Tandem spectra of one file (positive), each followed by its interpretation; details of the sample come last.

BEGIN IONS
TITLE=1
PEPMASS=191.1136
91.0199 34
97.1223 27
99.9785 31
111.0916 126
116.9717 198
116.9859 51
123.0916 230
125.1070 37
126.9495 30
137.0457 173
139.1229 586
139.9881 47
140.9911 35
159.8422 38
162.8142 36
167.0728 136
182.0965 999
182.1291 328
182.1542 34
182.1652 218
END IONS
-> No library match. No formula scored well. By mass alone: 139.1229 C8H15N2+, 123.0916 C7H11N2+, 111.0916 C6H11N2+.

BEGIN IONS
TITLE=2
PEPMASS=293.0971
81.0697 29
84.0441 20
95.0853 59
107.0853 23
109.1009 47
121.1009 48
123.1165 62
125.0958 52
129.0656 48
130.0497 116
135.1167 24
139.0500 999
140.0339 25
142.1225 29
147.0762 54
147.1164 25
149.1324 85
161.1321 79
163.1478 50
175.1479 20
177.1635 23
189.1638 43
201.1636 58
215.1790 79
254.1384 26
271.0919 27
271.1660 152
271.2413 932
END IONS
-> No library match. No formula scored well. By mass alone: 147.0762 C5H11N2O3+, 139.0500 C6H7N2O2+, 130.0497 C5H8NO3+, 95.0853 C7H11+.

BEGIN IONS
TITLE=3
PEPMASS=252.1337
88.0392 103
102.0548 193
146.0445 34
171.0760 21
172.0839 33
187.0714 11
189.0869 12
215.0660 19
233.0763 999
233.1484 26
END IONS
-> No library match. No formula scored well. By mass alone: 102.0548 C4H8NO2+, 88.0392 C3H6NO2+.

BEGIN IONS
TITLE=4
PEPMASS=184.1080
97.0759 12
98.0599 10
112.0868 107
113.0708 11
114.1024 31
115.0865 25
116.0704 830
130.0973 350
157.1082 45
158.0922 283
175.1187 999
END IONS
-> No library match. No formula scored well. By mass alone: 158.0922 C6H12N3O2+, 130.0973 C5H12N3O+, 116.0704 C5H10NO2+, 112.0868 C5H10N3+.

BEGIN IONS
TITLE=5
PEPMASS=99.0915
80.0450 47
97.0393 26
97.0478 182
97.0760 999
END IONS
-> Ion C5H11N2+, likely [M+H]+ of C5H10N2; structure open.

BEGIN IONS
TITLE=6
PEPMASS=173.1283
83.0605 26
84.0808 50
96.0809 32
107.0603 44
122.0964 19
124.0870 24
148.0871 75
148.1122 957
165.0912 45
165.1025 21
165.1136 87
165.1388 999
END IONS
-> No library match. No formula scored well. By mass alone: 84.0808 C5H10N+.

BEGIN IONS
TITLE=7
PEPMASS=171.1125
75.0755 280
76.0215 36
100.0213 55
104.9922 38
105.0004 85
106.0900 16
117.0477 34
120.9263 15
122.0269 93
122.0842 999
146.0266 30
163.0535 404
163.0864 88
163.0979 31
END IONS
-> Ion formula probably C8H15N2O2+. Estimated probability 0.83.
Annotated peaks: 122.0842 C7H10N2+•

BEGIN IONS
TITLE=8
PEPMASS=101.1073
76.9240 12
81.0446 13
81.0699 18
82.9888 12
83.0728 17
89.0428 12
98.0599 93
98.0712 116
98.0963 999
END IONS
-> Ion C5H13N2+, likely [M+H]+ of C5H12N2; structure open. Some main peaks are unassigned, so the spectrum may be mixed.
